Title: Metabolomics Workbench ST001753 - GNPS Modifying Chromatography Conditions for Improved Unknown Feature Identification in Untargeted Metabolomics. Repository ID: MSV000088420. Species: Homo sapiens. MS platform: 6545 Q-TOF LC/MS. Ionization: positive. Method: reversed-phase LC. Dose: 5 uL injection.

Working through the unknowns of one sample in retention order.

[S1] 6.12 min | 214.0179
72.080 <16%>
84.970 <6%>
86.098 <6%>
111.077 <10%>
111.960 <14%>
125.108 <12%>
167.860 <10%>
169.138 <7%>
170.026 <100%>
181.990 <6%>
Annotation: Formula candidates: C8H8NO4S+, score 0.21.

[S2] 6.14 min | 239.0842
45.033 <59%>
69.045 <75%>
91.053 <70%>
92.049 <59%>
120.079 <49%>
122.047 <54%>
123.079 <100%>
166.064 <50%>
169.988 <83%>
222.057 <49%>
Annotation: Losses from the precursor: NH3 to 222.057. Small ions: 69.045 C3H5N2+, 45.033 C2H5O+.

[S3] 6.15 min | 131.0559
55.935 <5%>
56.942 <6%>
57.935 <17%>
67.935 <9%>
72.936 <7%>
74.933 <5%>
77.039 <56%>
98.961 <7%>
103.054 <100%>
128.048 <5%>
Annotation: Unassigned.

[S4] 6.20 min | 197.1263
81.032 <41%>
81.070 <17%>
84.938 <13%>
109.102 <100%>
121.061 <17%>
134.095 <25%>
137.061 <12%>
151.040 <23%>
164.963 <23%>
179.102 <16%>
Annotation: Small ions: 81.070 C6H9+.

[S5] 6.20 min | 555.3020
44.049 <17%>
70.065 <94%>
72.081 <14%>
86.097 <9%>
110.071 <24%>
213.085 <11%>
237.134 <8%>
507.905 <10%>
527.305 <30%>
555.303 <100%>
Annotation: Losses from the precursor: CO to 527.305. Small ions: 86.097 C5H12N+, 72.081 C4H10N+, 70.065 C4H8N+, 44.049 C2H6N+. Commonly read as 70.065 (proline immonium), though other structures fit.

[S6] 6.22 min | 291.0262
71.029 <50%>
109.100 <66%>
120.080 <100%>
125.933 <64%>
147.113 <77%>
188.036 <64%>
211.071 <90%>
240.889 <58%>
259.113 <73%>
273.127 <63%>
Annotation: No annotation.

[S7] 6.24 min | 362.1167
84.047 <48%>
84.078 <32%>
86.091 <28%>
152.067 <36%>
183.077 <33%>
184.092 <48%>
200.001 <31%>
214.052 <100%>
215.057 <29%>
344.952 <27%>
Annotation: Tentatively 5-hydroxyomeprazole, COc1ccc2nc([S+]([O-])Cc3ncc(CO)c(OC)c3C)[nH]c2c1 (C17H19N3O4S, [M+H]+). Estimated probability 0.62.
Structure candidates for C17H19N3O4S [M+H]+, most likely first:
  5-hydroxyomeprazole, COc1ccc2nc([S+]([O-])Cc3ncc(CO)c(OC)c3C)[nH]c2c1: 0.62
  COc1ccc2nc([S+]([O-])Cc3c(C)c(OC)c(C)c[n+]3[O-])[nH]c2c1: 0.06
  something else: 0.32
Peak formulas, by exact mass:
  152.067 = C3H10N3O4+
  183.077 = C8H11N2O3+
  200.001 = C7H6NO4S+
  214.052 = C9H12NO3S+

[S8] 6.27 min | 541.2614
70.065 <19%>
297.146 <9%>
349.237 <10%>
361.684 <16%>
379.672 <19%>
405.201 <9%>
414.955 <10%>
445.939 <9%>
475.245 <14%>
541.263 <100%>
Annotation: Small ions: 70.065 C4H8N+. Commonly read as 70.065 (proline immonium), though other structures fit.

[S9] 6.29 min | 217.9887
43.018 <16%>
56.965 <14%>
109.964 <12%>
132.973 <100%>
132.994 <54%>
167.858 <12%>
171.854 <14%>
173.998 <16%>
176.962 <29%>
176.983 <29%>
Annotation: Losses from the precursor: CO2 to 173.998.

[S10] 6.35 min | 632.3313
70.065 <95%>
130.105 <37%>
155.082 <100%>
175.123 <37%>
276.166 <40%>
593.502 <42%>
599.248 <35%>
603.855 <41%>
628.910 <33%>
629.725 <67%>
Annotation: Small ions: 70.065 C4H8N+. Commonly read as 70.065 (proline immonium), though other structures fit.

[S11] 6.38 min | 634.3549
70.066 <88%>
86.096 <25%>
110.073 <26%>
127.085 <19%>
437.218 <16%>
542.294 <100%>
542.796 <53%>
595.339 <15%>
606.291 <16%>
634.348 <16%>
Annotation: Small ions: 86.096 C5H12N+, 70.066 C4H8N+. Commonly read as 86.096 (leucine or isoleucine immonium), 70.066 (proline immonium), though other structures fit.

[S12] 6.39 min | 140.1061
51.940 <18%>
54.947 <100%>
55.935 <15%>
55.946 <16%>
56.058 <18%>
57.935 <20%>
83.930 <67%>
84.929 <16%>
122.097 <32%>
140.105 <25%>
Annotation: Ion formula probably C8H14NO+. This spectrum alone may not be enough to confirm it. Some main peaks are unassigned, so the spectrum may be mixed.

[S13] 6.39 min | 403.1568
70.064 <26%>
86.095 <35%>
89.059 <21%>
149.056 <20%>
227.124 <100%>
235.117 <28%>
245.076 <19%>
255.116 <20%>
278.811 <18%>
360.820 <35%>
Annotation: Losses from the precursor: C6H8O6 to 227.124. Small ions: 89.059 C4H9O2+, 86.095 C5H12N+, 70.064 C4H8N+. Commonly read as 89.059 (polyethylene glycol unit), 86.095 (leucine or isoleucine immonium), 70.064 (proline immonium), though other structures fit.

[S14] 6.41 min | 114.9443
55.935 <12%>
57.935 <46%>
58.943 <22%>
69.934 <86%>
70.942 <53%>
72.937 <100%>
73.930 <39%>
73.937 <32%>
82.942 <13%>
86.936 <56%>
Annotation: Likely inorganic or metal-containing ion. Estimated probability 0.80.

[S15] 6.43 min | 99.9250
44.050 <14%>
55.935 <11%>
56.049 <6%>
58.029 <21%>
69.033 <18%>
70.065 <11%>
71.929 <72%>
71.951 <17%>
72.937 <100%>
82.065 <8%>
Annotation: Losses from the precursor: CO to 71.929, CO2 to 55.935.
